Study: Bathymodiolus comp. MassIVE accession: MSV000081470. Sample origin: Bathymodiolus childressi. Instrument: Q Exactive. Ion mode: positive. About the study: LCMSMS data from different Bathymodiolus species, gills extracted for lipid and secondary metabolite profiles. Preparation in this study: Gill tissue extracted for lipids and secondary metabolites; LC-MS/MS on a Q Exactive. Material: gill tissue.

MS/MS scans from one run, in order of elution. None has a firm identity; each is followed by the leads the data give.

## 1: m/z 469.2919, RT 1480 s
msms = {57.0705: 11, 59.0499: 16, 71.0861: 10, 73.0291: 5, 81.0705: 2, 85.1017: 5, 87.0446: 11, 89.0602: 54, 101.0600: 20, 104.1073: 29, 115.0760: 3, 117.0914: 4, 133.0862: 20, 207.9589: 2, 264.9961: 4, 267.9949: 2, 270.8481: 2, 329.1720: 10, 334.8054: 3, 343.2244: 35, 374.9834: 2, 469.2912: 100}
Fragments with one fitting formula: 133.0862 C6H13O3+, 117.0914 C6H13O2+, 115.0760 C6H11O2+, 104.1073 C5H14NO+, 101.0600 C5H9O2+, 89.0602 C4H9O2+, 87.0446 C4H7O2+, 85.1017 C6H13+, 73.0291 C3H5O2+, 71.0861 C5H11+, 57.0705 C4H9+. Commonly read as 133.0862 (polyethylene glycol unit), 104.1073 (choline), 89.0602 (polyethylene glycol unit), though other structures fit. No formula scored well. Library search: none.

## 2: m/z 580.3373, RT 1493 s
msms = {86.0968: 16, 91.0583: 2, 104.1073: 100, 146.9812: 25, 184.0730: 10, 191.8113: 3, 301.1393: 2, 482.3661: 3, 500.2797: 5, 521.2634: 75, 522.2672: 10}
A weak lead: LPC 21:4, C29H52NO7P, [M+Na]+.
Peaks:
  521.2634: C26H43NaO7P+ (loss of C3H9N)
  500.2797: C25H43NO7P+ (loss of C4H9Na)
  146.9812: C2H5NaO4P+
  104.1073: C5H14NO+
  86.0968: C5H12N+

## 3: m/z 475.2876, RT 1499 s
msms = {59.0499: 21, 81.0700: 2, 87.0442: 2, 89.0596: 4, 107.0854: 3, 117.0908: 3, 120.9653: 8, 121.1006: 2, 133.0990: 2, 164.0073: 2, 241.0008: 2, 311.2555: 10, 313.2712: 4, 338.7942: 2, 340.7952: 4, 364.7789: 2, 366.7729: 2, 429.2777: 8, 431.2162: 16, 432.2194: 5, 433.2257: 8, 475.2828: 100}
Fragments with one fitting formula: 107.0854 C8H11+, 89.0596 C4H9O2+, 87.0442 C4H7O2+, 81.0700 C6H9+, 59.0499 C3H7O+. Commonly read as 89.0596 (polyethylene glycol unit), though other structures fit. No formula scored well. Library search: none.

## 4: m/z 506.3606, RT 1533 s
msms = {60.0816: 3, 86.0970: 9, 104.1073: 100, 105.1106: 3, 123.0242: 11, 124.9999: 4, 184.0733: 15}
Probably LPC O-18:2, C26H52NO6P, as [M+H]+.
Peaks:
  184.0733: C5H15NO4P+
  124.9999: C2H6O4P+
  104.1073: C5H14NO+
  86.0970: C5H12N+

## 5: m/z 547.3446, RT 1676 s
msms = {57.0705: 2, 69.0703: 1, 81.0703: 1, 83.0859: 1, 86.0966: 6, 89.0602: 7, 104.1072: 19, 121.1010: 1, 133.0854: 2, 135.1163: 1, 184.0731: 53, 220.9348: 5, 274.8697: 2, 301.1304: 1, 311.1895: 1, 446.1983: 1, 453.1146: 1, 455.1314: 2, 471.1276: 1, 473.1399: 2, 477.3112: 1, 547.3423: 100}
Fragments with one fitting formula: 104.1072 C5H14NO+, 89.0602 C4H9O2+, 86.0966 C5H12N+. Commonly read as 104.1072 (choline), though other structures fit. No formula scored well. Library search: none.

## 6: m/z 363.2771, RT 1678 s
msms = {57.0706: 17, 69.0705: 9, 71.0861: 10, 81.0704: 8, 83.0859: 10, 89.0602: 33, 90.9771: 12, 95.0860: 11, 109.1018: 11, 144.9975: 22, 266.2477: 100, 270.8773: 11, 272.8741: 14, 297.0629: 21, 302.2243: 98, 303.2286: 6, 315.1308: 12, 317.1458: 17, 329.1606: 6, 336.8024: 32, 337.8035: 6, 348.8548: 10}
Fragments with one fitting formula: 109.1018 C8H13+, 95.0860 C7H11+, 89.0602 C4H9O2+, 83.0859 C6H11+, 81.0704 C6H9+, 71.0861 C5H11+, 69.0705 C5H9+, 57.0706 C4H9+. Commonly read as 89.0602 (polyethylene glycol unit), though other structures fit. No formula scored well. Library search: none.

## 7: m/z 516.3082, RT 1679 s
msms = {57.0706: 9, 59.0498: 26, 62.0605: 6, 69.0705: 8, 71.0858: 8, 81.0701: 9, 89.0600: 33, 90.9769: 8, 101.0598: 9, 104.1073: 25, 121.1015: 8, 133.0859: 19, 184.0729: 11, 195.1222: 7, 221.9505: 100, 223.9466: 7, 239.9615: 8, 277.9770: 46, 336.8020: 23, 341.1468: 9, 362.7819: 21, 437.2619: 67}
Fragments with one fitting formula: 133.0859 C6H13O3+, 121.1015 C9H13+, 104.1073 C5H14NO+, 101.0598 C5H9O2+, 89.0600 C4H9O2+, 81.0701 C6H9+, 71.0858 C5H11+, 69.0705 C5H9+, 62.0605 C2H8NO+, 59.0498 C3H7O+. Commonly read as 133.0859 (polyethylene glycol unit), 104.1073 (choline), 89.0600 (polyethylene glycol unit), though other structures fit. No formula scored well. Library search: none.

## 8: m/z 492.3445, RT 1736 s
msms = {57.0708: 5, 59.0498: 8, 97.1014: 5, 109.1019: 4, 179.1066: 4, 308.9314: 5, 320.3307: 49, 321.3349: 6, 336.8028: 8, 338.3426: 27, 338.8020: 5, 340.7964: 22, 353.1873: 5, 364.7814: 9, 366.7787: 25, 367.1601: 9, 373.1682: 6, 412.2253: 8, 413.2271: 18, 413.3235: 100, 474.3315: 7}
Ion formula C25H51NO6P+; adduct and structure open.

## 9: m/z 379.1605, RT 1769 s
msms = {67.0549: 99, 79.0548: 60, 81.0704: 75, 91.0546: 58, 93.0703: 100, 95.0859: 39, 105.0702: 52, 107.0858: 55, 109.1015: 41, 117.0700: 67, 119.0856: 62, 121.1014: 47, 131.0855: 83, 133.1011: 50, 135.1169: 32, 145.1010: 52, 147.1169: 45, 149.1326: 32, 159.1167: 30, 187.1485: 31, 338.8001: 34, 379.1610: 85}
Tentative formulas, best first: C16H27O10+ (96% of fragment height). Assuming C16H27O10+: fragments: 187.1485 C14H19+, 159.1167 C12H15+, 149.1326 C11H17+, 147.1169 C11H15+, 145.1010 C11H13+, 135.1169 C10H15+, 133.1011 C10H13+, 131.0855 C10H11+, 121.1014 C9H13+, 119.0856 C9H11+, 117.0700 C9H9+, 109.1015 C8H13+, 107.0858 C8H11+, 105.0702 C8H9+, 95.0859 C7H11+, 93.0703 C7H9+, 91.0546 C7H7+, 81.0704 C6H9+, 79.0548 C6H7+, 67.0549 C5H7+. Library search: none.

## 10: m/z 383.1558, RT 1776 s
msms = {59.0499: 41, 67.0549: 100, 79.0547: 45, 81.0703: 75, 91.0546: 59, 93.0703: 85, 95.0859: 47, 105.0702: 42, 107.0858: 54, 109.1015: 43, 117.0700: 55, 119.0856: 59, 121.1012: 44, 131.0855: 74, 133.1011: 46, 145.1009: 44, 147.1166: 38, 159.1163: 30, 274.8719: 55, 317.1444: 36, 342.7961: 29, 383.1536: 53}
Mass differences fit C12H20O10 to 59.0499. Tentative formulas, best first: C15H27O11+ (82% of fragment height); C16H23N4O7+ (78% of fragment height). The first would be C15H26O11 as [M+H]+. Assuming C15H27O11+: main product ions: 317.1444 C11H25O10+, 159.1163 C12H15+, 147.1166 C11H15+, 145.1009 C11H13+, 133.1011 C10H13+, 131.0855 C10H11+, 121.1012 C9H13+, 119.0856 C9H11+, 117.0700 C9H9+, 109.1015 C8H13+, 107.0858 C8H11+, 105.0702 C8H9+, 95.0859 C7H11+, 93.0703 C7H9+, 91.0546 C7H7+, 81.0703 C6H9+, 79.0547 C6H7+, 67.0549 C5H7+, 59.0499 C3H7O+. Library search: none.

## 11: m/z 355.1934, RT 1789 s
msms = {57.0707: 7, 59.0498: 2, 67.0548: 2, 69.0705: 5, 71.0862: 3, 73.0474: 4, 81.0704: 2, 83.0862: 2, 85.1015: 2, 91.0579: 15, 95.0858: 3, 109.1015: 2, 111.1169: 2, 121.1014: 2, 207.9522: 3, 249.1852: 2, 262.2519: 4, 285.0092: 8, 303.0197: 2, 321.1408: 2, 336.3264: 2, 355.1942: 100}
Fragments with one fitting formula: 121.1014 C9H13+, 111.1169 C8H15+, 109.1015 C8H13+, 95.0858 C7H11+, 85.1015 C6H13+, 83.0862 C6H11+, 81.0704 C6H9+, 71.0862 C5H11+, 69.0705 C5H9+, 67.0548 C5H7+, 59.0498 C3H7O+. No formula scored well. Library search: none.

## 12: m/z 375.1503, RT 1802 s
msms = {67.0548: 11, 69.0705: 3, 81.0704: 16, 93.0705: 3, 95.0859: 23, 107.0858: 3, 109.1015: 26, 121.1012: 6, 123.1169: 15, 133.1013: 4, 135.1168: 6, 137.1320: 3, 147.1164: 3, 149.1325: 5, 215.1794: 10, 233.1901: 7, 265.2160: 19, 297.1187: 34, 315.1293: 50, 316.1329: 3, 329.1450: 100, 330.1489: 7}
Mass differences fit CH2O2 to 329.1450, C2H4O2 to 315.1293. Fragments with one fitting formula: 135.1168 C10H15+, 123.1169 C9H15+, 121.1012 C9H13+, 109.1015 C8H13+, 95.0859 C7H11+, 81.0704 C6H9+, 67.0548 C5H7+. Tentative formulas, best first: C17H28ClN2O3S+ (86% of fragment height). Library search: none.

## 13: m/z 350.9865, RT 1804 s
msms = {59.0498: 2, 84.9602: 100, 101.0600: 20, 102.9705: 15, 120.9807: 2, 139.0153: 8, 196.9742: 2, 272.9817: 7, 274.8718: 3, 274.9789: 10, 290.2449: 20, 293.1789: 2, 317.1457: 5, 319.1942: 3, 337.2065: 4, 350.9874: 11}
Tentatively Tris(1-chloro-2-propyl)phosphate, CC(CCl)OP(=O)(OC(C)CCl)OC(C)CCl or a related isomer (C9H18Cl3O4P, [M+Na]+). The selected precursor is its M+2 isotope peak.

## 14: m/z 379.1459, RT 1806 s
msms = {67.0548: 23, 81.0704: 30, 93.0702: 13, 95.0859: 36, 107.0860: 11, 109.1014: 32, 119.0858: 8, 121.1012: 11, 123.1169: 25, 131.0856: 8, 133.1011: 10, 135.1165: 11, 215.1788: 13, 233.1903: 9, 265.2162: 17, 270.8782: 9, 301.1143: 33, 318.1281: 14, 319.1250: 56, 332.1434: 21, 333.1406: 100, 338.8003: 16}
Mass differences fit CH2O2 to 333.1406, C2H4O2 to 319.1250. Fragments with one fitting formula: 133.1011 C10H13+, 131.0856 C10H11+, 123.1169 C9H15+, 121.1012 C9H13+, 119.0858 C9H11+, 109.1014 C8H13+, 107.0860 C8H11+, 95.0859 C7H11+, 93.0702 C7H9+, 81.0704 C6H9+, 67.0548 C5H7+. No formula scored well. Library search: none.

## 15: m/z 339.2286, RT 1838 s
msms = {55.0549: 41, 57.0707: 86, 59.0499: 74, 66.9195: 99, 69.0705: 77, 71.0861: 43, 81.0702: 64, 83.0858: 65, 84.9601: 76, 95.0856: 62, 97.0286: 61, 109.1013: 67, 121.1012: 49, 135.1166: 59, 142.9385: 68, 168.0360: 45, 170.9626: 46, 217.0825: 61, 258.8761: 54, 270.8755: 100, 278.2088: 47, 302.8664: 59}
Fragments with one fitting formula: 121.1012 C9H13+, 109.1013 C8H13+, 97.0286 C5H5O2+, 95.0856 C7H11+, 83.0858 C6H11+, 81.0702 C6H9+, 71.0861 C5H11+, 69.0705 C5H9+, 59.0499 C3H7O+, 55.0549 C4H7+. No formula scored well. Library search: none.

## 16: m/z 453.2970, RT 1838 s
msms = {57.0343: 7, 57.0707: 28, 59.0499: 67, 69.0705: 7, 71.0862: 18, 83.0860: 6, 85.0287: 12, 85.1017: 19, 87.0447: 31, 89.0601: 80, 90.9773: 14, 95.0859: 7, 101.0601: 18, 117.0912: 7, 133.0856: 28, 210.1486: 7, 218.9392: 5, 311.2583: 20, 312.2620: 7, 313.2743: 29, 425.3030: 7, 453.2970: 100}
Fragments with one fitting formula: 117.0912 C6H13O2+, 101.0601 C5H9O2+, 95.0859 C7H11+, 89.0601 C4H9O2+, 87.0447 C4H7O2+, 85.1017 C6H13+, 85.0287 C4H5O2+, 83.0860 C6H11+, 71.0862 C5H11+, 69.0705 C5H9+, 59.0499 C3H7O+. Commonly read as 89.0601 (polyethylene glycol unit), though other structures fit. Tentative formulas, best first: C22H46O7P+ (74% of fragment height). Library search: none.

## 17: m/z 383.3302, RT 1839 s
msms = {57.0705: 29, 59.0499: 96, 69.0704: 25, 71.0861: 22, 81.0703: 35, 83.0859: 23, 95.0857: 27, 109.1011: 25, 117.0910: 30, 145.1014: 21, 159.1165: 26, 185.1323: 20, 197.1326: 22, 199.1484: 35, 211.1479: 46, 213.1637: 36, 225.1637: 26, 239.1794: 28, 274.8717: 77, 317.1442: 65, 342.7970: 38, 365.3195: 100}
Fragments with one fitting formula: 145.1014 C11H13+, 117.0910 C6H13O2+, 109.1011 C8H13+, 95.0857 C7H11+, 83.0859 C6H11+, 81.0703 C6H9+, 71.0861 C5H11+, 69.0704 C5H9+, 59.0499 C3H7O+, 57.0705 C4H9+. No formula scored well. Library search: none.

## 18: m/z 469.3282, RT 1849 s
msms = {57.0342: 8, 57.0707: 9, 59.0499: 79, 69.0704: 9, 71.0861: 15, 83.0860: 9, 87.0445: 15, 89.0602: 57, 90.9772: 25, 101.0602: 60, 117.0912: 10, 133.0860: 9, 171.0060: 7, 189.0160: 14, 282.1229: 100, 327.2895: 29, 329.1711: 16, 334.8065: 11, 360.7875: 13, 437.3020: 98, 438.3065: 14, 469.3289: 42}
Fragments with one fitting formula: 133.0860 C6H13O3+, 117.0912 C6H13O2+, 101.0602 C5H9O2+, 89.0602 C4H9O2+, 87.0445 C4H7O2+, 83.0860 C6H11+, 71.0861 C5H11+, 69.0704 C5H9+, 59.0499 C3H7O+, 57.0342 C3H5O+. Commonly read as 89.0602 (polyethylene glycol unit), though other structures fit. No formula scored well. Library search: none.

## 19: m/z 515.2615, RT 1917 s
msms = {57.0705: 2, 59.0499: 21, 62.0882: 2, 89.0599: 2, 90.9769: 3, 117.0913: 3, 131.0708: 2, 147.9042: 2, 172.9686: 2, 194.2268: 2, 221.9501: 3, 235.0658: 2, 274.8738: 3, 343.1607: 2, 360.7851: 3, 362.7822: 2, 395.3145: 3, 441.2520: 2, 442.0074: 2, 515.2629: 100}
Fragments with one fitting formula: 131.0708 C6H11O3+, 117.0913 C6H13O2+, 89.0599 C4H9O2+, 57.0705 C4H9+. No formula scored well. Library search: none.

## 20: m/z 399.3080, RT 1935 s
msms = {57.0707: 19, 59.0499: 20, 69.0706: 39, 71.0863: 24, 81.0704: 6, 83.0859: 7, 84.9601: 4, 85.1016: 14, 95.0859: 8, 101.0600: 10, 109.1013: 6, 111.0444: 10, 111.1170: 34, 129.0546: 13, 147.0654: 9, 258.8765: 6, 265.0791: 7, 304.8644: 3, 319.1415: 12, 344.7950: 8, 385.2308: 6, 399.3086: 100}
Fragments with one fitting formula: 129.0546 C6H9O3+, 111.1170 C8H15+, 111.0444 C6H7O2+, 109.1013 C8H13+, 101.0600 C5H9O2+, 95.0859 C7H11+, 85.1016 C6H13+, 83.0859 C6H11+, 81.0704 C6H9+, 71.0863 C5H11+, 69.0706 C5H9+. No formula scored well. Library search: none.

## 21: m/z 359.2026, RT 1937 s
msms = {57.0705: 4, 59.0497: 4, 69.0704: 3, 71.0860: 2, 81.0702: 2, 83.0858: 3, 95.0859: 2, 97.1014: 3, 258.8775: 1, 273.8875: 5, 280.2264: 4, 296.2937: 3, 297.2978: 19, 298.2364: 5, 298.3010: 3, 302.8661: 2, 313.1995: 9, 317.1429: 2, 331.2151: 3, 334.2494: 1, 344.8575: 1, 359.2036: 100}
Fragments with one fitting formula: 97.1014 C7H13+, 95.0859 C7H11+, 83.0858 C6H11+, 81.0702 C6H9+, 71.0860 C5H11+, 69.0704 C5H9+, 59.0497 C3H7O+, 57.0705 C4H9+. No formula scored well. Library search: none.

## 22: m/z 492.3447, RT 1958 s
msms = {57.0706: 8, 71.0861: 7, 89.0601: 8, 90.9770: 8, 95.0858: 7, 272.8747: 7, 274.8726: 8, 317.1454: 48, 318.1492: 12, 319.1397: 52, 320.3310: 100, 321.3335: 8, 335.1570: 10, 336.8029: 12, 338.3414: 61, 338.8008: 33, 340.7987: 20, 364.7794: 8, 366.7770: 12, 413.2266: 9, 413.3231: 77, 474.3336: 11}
Ion formula C25H51NO6P+; adduct and structure open.
